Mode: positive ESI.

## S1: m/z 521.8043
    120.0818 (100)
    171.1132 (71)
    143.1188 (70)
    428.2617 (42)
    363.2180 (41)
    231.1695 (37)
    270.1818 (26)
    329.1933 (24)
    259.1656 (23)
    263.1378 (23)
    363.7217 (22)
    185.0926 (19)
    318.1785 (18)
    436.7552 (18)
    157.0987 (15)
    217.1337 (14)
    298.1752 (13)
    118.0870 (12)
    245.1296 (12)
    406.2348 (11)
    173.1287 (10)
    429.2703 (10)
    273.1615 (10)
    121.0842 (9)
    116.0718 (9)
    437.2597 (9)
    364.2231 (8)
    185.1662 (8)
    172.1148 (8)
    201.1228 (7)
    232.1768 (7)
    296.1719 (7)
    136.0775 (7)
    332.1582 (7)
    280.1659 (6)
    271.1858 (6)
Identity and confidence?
Small ions: 143.1188 C7H15N2O+, 120.0818 C8H10N+, 118.0870 C5H12NO2+. Often a marker: 120.0818 (phenylalanine immonium); isomers are possible. tR 3.8 min.

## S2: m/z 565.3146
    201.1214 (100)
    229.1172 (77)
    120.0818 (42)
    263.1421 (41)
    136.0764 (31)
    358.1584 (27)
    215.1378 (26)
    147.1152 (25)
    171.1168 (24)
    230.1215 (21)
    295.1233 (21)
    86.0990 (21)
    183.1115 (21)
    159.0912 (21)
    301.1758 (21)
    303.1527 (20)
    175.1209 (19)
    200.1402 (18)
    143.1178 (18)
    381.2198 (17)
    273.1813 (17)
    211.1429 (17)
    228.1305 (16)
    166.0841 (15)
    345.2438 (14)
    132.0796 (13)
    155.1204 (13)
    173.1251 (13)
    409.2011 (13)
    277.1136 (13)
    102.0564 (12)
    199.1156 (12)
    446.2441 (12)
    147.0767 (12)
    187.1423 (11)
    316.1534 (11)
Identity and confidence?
Best ion formula, uncertain: C26H49N2O9S+. This spectrum alone may not be enough to confirm it. tR 3.8 min.

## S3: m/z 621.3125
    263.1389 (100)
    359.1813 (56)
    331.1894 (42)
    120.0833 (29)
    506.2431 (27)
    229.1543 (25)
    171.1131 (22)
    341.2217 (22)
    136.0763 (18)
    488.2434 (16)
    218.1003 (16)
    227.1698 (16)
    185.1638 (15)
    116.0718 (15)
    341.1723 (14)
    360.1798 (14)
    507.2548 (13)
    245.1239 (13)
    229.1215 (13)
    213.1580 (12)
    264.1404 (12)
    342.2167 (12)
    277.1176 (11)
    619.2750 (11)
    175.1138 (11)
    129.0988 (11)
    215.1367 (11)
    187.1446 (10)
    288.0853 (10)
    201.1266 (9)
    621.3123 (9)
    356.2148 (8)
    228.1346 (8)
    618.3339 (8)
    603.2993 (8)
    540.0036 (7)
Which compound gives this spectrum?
Likely formula C30H44N4O10 ([M+H]+, ion C30H45N4O10+). This scan alone may not settle the call. tR 3.9 min.
Peaks:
- m/z 621.3123 C30H45N4O10+ (precursor)
- m/z 506.2431 C29H34N2O6+•
- m/z 359.1813 C16H27N2O7+
- m/z 342.2167 C20H28N3O2+
- m/z 341.2217 C21H29N2O2+
- m/z 341.1723 C16H25N2O6+
- m/z 331.1894 C18H25N3O3+•
- m/z 277.1176 C14H17N2O4+
- m/z 263.1389 C14H19N2O3+
- m/z 245.1239 C9H17N4O4+
- m/z 229.1543 C11H21N2O3+
- m/z 229.1215 C13H15N3O+•
- m/z 228.1346 C10H18N3O3+
- m/z 187.1446 C9H19N2O2+
- m/z 171.1131 C8H15N2O2+
- m/z 136.0763 C8H10NO+
- m/z 116.0718 C5H10NO2+

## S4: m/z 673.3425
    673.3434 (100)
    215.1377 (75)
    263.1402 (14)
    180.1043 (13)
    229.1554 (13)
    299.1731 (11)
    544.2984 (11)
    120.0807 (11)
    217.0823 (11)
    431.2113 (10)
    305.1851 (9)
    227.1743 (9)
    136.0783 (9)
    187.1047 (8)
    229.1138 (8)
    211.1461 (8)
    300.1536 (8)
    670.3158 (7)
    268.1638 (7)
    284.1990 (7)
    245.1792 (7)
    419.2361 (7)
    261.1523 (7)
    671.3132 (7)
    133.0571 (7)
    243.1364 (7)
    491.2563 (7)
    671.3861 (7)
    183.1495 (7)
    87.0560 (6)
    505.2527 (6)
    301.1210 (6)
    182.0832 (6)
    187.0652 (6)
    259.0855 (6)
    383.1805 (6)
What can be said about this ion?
Small ions: 120.0807 C8H10N+, 87.0560 C3H7N2O+. tR 4.0 min.

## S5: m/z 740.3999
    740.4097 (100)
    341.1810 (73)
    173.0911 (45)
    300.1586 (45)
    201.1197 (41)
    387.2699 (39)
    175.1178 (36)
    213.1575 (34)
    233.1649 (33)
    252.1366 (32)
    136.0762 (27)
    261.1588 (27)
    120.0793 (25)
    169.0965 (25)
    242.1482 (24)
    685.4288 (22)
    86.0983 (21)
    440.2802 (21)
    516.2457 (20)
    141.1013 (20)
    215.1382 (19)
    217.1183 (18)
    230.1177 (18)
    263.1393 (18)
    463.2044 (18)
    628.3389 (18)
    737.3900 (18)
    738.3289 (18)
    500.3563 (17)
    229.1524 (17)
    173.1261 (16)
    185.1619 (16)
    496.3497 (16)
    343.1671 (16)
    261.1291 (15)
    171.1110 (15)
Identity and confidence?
Small ions: 136.0762 C8H10NO+. Often a marker: 136.0762 (tyrosine immonium); isomers are possible. tR 4.0 min.

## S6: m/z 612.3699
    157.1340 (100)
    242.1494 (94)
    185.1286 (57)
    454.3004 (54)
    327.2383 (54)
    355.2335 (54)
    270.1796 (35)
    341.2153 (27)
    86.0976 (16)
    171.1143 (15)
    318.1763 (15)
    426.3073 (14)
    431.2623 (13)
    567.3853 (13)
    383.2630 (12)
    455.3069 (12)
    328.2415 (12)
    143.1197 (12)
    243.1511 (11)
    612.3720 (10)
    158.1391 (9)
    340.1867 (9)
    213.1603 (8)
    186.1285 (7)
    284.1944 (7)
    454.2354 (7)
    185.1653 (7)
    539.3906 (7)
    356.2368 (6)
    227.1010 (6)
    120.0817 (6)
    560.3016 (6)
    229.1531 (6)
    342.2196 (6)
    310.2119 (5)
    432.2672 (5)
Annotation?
Best ion formula, uncertain: C28H50N7O8+. This scan alone may not settle the call. tR 4.0 min.
Peaks:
- m/z 612.3720 C28H50N7O8+ (precursor)
- m/z 454.3004 C17H40N7O7+
- m/z 454.2354 C25H32N3O5+
- m/z 431.2623 C18H35N6O6+
- m/z 341.2153 C11H29N6O6+
- m/z 340.1867 C16H26N3O5+
- m/z 318.1763 C12H24N5O5+
- m/z 284.1944 C9H26N5O5+
- m/z 270.1796 C11H22N6O2+•
- m/z 213.1603 C11H21N2O2+
- m/z 186.1285 C13H16N+
- m/z 185.1653 C10H21N2O+
- m/z 185.1286 C9H17N2O2+
- m/z 157.1340 C8H17N2O+
- m/z 120.0817 C8H10N+
- m/z 86.0976 C5H12N+

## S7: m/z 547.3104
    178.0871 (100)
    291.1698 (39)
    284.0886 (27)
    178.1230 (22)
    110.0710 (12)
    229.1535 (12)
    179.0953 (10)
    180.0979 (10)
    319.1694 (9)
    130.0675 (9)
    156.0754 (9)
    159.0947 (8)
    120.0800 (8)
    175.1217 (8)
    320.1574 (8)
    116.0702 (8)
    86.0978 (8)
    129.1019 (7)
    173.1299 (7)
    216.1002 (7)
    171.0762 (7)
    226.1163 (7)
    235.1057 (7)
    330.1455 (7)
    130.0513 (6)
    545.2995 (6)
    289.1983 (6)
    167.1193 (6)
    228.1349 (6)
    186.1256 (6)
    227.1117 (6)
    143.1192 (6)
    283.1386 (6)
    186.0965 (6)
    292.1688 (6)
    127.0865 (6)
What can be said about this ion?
Likely formula C28H42N4O7 ([M+H]+, ion C28H43N4O7+). This scan alone may not settle the call. tR 4.1 min.
Peaks:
- m/z 330.1455 C17H20N3O4+
- m/z 291.1698 C16H23N2O3+
- m/z 284.0886 C11H14N3O6+
- m/z 228.1349 C10H18N3O3+
- m/z 180.0979 C5H14N3O4+
- m/z 179.0953 C10H13NO2+•
- m/z 178.1230 C11H16NO+
- m/z 178.0871 C10H12NO2+
- m/z 173.1299 C8H17N2O2+
- m/z 171.0762 C7H11N2O3+
- m/z 167.1193 C9H15N2O+
- m/z 143.1192 C7H15N2O+
- m/z 129.1019 C6H13N2O+
- m/z 127.0865 C6H11N2O+
- m/z 116.0702 C5H10NO2+
- m/z 110.0710 C5H8N3+

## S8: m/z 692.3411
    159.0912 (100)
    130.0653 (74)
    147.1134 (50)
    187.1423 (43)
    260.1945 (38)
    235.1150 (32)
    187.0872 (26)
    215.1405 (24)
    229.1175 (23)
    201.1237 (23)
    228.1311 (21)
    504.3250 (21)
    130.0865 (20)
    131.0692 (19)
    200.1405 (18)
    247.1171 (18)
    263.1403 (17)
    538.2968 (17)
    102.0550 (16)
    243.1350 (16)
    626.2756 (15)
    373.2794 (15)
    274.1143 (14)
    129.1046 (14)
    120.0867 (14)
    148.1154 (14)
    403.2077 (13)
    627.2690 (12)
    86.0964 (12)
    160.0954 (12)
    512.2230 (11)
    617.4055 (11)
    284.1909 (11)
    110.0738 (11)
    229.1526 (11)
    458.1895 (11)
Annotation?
Small ions: 147.1134 C6H15N2O2+, 130.0653 C9H8N+, 102.0550 C4H8NO2+, 86.0964 C5H12N+. Often a marker: 130.0653 (indole methylene); isomers are possible. tR 4.1 min.

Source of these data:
Organism or sample type: Mus musculus
MS platform: maXis 4G
Extract: methanol-water (7:3)
Material: caecum
Treatment: vehicle
Data set: Bile acids gavage experiment
MassIVE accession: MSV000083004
